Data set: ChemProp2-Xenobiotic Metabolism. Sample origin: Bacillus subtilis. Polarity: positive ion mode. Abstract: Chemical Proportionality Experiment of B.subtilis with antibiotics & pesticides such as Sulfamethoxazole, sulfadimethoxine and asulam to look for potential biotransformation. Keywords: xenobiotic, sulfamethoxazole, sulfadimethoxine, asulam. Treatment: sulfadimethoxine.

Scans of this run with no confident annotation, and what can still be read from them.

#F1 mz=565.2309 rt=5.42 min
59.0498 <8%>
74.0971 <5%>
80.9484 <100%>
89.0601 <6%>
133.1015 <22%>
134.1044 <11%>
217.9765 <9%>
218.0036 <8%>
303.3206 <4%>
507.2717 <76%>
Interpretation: Fragments with one fitting formula: 133.1015 C10H13+, 89.0601 C4H9O2+. Formula: undetermined. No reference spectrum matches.

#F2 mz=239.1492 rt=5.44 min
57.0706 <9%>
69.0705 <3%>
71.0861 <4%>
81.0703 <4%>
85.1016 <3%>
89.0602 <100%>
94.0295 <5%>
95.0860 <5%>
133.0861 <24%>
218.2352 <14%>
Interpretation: Likely pentaethylene glycol, OCCOCCOCCOCCOCCO (C10H22O6, [M+H]+). Confidence 0.87.
Fragment ions: 133.0861 = C6H13O3+ (*CCOCCOCCO); 95.0860 = C7H11+; 89.0602 = C4H9O2+ (*CCOCCO); 57.0706 = C4H9+
Ranked candidates for C10H22O6 [M+H]+: 0.87 pentaethylene glycol, OCCOCCOCCOCCOCCO; 0.13 not listed

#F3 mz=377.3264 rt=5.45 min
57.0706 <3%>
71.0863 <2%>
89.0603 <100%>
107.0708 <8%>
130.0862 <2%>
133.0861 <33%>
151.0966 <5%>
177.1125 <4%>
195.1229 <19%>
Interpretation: Tentatively 2-[2-[2-(2-tridecoxyethoxy)ethoxy]ethoxy]ethanol, CCCCCCCCCCCCCOCCOCCOCCOCCO or a related isomer (C21H44O5, [M+H]+). Confidence 0.57.
Fragment ions: 195.1229 = C8H19O5+; 151.0966 = C6H15O4+; 107.0708 = C4H11O3+
Ranked candidates for C21H44O5 [M+H]+: 0.57 2-[2-[2-(2-tridecoxyethoxy)ethoxy]ethoxy]ethanol, CCCCCCCCCCCCCOCCOCCOCCOCCO; 0.43 not listed

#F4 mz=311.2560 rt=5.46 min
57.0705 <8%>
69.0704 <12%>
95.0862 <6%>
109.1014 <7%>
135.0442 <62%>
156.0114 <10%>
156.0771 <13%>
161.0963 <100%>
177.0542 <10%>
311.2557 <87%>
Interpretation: Fragments with one fitting formula: 109.1014 C8H13+, 95.0862 C7H11+, 69.0704 C5H9+. Formula: undetermined. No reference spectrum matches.

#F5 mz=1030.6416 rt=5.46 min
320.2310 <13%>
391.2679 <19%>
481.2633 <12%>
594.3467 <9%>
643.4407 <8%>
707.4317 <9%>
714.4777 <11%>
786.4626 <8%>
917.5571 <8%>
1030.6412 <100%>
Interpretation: C51H89N7NaO13+; most likely C51H89N7O13 as [M+Na]+. No structure assigned. Confidence 0.97.
Fragment ions: 1030.6412 = C51H89N7NaO13+ precursor; 917.5571 = C45H78N6NaO12+; 320.2310 = C16H31N3NaO2+
Ranked candidates for C51H89N7O13 [M+Na]+: 0.16 Surfactin A, CC(C)CCCCCCCC1CC(=O)NC(CCC(=O)O)C(=O)NC(CC(C)C)C(=O)NC(CC(C)C)C(=O)NC(C(C)C)C(=O)NC(CC(=O)O)C(=O)NC(CC(C)C)C(=O)NC(CC(C)C)C(=O)O1; 0.12 CCC(C)CCCCCCC1CC(=O)NC(CCC(=O)O)C(=O)NC(CC(C)C)C(=O)NC(CC(C)C)C(=O)NC(C(C)C)C(=O)NC(CC(=O)O)C(=O)NC(CC(C)C)C(=O)NC(C(C)CC)C(=O)O1; 0.09 CCC(C)C1NC(=O)C(CC(C)C)NC(=O)C(CC(=O)O)NC(=O)C(C(C)C)NC(=O)C(CC(C)C)NC(=O)C(CC(C)C)NC(=O)C(CCC(=O)O)NC(=O)CC(CCCCCCCC(C)C)OC1=O; 0.08 CCC(C)CCCCCCC1CC(=O)NC(CCC(=O)O)C(=O)NC(CC(C)C)C(=O)NC(CC(C)C)C(=O)NC(C(C)C)C(=O)NC(CC(=O)O)C(=O)NC(CC(C)C)C(=O)NC(CC(C)C)C(=O)O1; 0.06 Gageostatin C, CCC(C)CC(C)CCCC=CC(=O)NC(CCC(=O)O)C(=O)NC(CC(C)C)C(=O)NC(CC(C)C)C(=O)NC(C(=O)NC(CC(=O)O)C(=O)NC(CC(C)C)C(=O)NC(CC(C)C)C(=O)O)C(C)C; 0.49 not listed

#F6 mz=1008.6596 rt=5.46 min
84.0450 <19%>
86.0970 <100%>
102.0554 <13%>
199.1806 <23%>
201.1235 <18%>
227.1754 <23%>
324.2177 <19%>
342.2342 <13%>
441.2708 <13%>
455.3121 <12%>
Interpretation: C51H90N7O13+; most likely C51H89N7O13 as [M+H]+. No structure assigned. Confidence 0.99.
Fragment ions: 455.3121 = C24H43N2O6+; 342.2342 = C26H30+•; 324.2177 = C18H30NO4+; 227.1754 = C12H23N2O2+; 201.1235 = C9H17N2O3+; 199.1806 = C11H23N2O+; 102.0554 = C4H8NO2+; 86.0970 = C5H12N+; 84.0450 = C4H6NO+
Ranked candidates for C51H89N7O13 [M+H]+: 0.30 Surfactin A, CC(C)CCCCCCCC1CC(=O)NC(CCC(=O)O)C(=O)NC(CC(C)C)C(=O)NC(CC(C)C)C(=O)NC(C(C)C)C(=O)NC(CC(=O)O)C(=O)NC(CC(C)C)C(=O)NC(CC(C)C)C(=O)O1; 0.16 CCC(C)CCCCCCC1CC(=O)NC(CCC(=O)O)C(=O)NC(CC(C)C)C(=O)NC(CC(C)C)C(=O)NC(C(C)C)C(=O)NC(CC(=O)O)C(=O)NC(CC(C)C)C(=O)NC(C(C)CC)C(=O)O1; 0.16 CCC(C)CCCCCCC1CC(=O)NC(CCC(=O)O)C(=O)NC(CC(C)C)C(=O)NC(CC(C)C)C(=O)NC(C(C)C)C(=O)NC(CC(=O)O)C(=O)NC(CC(C)C)C(=O)NC(CC(C)C)C(=O)O1; 0.13 CCC(C)C1NC(=O)C(CC(C)C)NC(=O)C(CC(=O)O)NC(=O)C(C(C)C)NC(=O)C(CC(C)C)NC(=O)C(CC(C)C)NC(=O)C(CCC(=O)O)NC(=O)CC(CCCCCCCC(C)C)OC1=O; 0.25 not listed

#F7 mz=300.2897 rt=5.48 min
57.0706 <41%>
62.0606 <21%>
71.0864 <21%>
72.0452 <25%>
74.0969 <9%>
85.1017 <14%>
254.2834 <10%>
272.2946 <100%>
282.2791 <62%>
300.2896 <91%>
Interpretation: C18H38NO2+; most likely C18H37NO2 as [M+H]+. No structure assigned. Confidence 0.83.
Fragment ions: 300.2896 = C18H38NO2+ precursor; 282.2791 = C18H36NO+; 272.2946 = C17H38NO+; 85.1017 = C6H13+; 74.0969 = C4H12N+; 72.0452 = C3H6NO+; 71.0864 = C5H11+; 62.0606 = C2H8NO+; 57.0706 = C4H9+

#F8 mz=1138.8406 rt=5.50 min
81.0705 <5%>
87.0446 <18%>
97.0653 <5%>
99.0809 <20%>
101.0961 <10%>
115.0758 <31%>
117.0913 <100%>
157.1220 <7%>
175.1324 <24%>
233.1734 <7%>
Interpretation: Tentatively CC(O)COC(C)COC(C)COC(C)COC(C)COC(C)COC(C)COC(C)COC(C)COC(C)COC(C)COC(C)COC(C)COC(C)COC(C)COC(C)COC(C)COC(C)COC(C)CO (C57H116O20, [M+NH4]+). Confidence 0.61.
Fragment ions: 175.1324 = C9H19O3+; 157.1220 = C9H17O2+; 117.0913 = C6H13O2+; 115.0758 = C6H11O2+; 101.0961 = C6H13O+; 99.0809 = C6H11O+; 97.0653 = C6H9O+; 87.0446 = C4H7O2+; 81.0705 = C6H9+
Ranked candidates for C57H116O20 [M+NH4]+: 0.61 CC(O)COC(C)COC(C)COC(C)COC(C)COC(C)COC(C)COC(C)COC(C)COC(C)COC(C)COC(C)COC(C)COC(C)COC(C)COC(C)COC(C)COC(C)COC(C)CO; 0.39 not listed

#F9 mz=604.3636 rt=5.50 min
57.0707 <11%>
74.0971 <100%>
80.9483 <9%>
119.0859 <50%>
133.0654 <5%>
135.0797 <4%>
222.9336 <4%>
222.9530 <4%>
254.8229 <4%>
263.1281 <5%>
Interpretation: Fragments with one fitting formula: 119.0859 C9H11+, 74.0971 C4H12N+. Formula: undetermined. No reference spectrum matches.

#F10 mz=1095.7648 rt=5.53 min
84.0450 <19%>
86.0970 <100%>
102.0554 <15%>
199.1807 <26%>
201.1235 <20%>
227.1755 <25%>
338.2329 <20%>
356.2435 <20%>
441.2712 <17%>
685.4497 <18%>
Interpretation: Best ion formula, uncertain: C56H103N8O13+. Confidence 0.69.
Fragment ions: 356.2435 = C19H34NO5+; 338.2329 = C19H32NO4+; 227.1755 = C12H23N2O2+; 201.1235 = C9H17N2O3+; 199.1807 = C11H23N2O+; 102.0554 = C4H8NO2+; 86.0970 = C5H12N+; 84.0450 = C4H6NO+

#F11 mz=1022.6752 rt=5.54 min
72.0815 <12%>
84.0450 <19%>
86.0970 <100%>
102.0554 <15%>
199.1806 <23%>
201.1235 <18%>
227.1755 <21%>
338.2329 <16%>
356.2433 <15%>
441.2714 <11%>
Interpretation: C52H92N7O13+; most likely C52H91N7O13 as [M+H]+. No structure assigned. Class: Peptidomimetics. Confidence 1.00.
Fragment ions: 356.2433 = C19H34NO5+; 338.2329 = C19H32NO4+; 227.1755 = C12H23N2O2+; 201.1235 = C9H17N2O3+; 199.1806 = C11H23N2O+; 102.0554 = C4H8NO2+; 86.0970 = C5H12N+; 84.0450 = C4H6NO+; 72.0815 = C4H10N+
Ranked candidates for C52H91N7O13 [M+H]+: 0.30 Surfactin B, CC(C)CCCCCCCCC1CC(=O)NC(CCC(=O)O)C(=O)NC(CC(C)C)C(=O)NC(CC(C)C)C(=O)NC(C(C)C)C(=O)NC(CC(=O)O)C(=O)NC(CC(C)C)C(=O)NC(CC(C)C)C(=O)O1; 0.17 CCC(C)CCCCCCCC1CC(=O)NC(CCC(=O)O)C(=O)NC(CC(C)C)C(=O)NC(CC(C)C)C(=O)NC(C(C)C)C(=O)NC(CC(=O)O)C(=O)NC(CC(C)C)C(=O)NC(CC(C)C)C(=O)O1; 0.16 CCC(C)C1NC(=O)C(CC(C)C)NC(=O)C(CC(=O)O)NC(=O)C(C(C)C)NC(=O)C(CC(C)C)NC(=O)C(CC(C)C)NC(=O)C(CCC(=O)O)NC(=O)CC(CCCCCCCCC(C)C)OC1=O; 0.09 Surfactin, CCCCCCCCCCCC1CC(=O)NC(CCC(=O)O)C(=O)NC(CC(C)C)C(=O)NC(CC(C)C)C(=O)NC(C(C)C)C(=O)NC(CC(=O)O)C(=O)NC(CC(C)C)C(=O)NC(CC(C)C)C(=O)O1; 0.28 not listed

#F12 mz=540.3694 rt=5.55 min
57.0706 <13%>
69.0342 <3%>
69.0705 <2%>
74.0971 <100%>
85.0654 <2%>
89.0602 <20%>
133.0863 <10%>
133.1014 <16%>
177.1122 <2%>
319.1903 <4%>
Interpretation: Formula candidates: C33H50NO5+ (score 0.64, explains 78%). If C33H50NO5+: fragments: 319.1903 C19H27O4+, 133.1014 C10H13+, 74.0971 C4H12N+, 57.0706 C4H9+. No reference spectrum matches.

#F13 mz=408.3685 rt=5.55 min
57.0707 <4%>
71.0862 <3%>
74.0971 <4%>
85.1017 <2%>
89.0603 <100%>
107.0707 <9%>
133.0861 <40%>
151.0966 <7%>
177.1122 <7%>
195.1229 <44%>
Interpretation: Tentatively 2-[2-[2-(2-tetradecoxyethoxy)ethoxy]ethoxy]ethanol, CCCCCCCCCCCCCCOCCOCCOCCOCCO or a related isomer (C22H46O5, [M+NH4]+). Class: Organooxygen compounds. Confidence 0.65.
Fragment ions: 195.1229 = C8H19O5+; 151.0966 = C6H15O4+; 107.0707 = C4H11O3+
Ranked candidates for C22H46O5 [M+NH4]+: 0.65 2-[2-[2-(2-tetradecoxyethoxy)ethoxy]ethoxy]ethanol, CCCCCCCCCCCCCCOCCOCCOCCOCCO; 0.35 not listed

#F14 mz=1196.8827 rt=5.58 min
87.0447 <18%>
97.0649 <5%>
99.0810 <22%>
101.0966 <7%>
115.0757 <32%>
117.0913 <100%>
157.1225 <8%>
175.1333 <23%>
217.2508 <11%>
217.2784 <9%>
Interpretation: Tentatively CC(O)COC(C)COC(C)COC(C)COC(C)COC(C)COC(C)COC(C)COC(C)COC(C)COC(C)COC(C)COC(C)COC(C)COC(C)COC(C)COC(C)COC(C)COC(C)COC(C)CO (C60H122O21, [M+NH4]+). Confidence 0.64.
Fragment ions: 175.1333 = C9H19O3+; 157.1225 = C9H17O2+; 117.0913 = C6H13O2+; 115.0757 = C6H11O2+; 101.0966 = C6H13O+; 99.0810 = C6H11O+; 97.0649 = C6H9O+; 87.0447 = C4H7O2+
Ranked candidates for C60H122O21 [M+NH4]+: 0.64 CC(O)COC(C)COC(C)COC(C)COC(C)COC(C)COC(C)COC(C)COC(C)COC(C)COC(C)COC(C)COC(C)COC(C)COC(C)COC(C)COC(C)COC(C)COC(C)COC(C)CO; 0.36 not listed

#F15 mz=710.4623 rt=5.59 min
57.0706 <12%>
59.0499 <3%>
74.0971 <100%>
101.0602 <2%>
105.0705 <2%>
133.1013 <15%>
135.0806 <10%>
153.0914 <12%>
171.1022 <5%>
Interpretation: Fragments with one fitting formula: 171.1022 C9H15O3+, 153.0914 C9H13O2+, 135.0806 C9H11O+, 133.1013 C10H13+. Formula: undetermined. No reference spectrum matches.
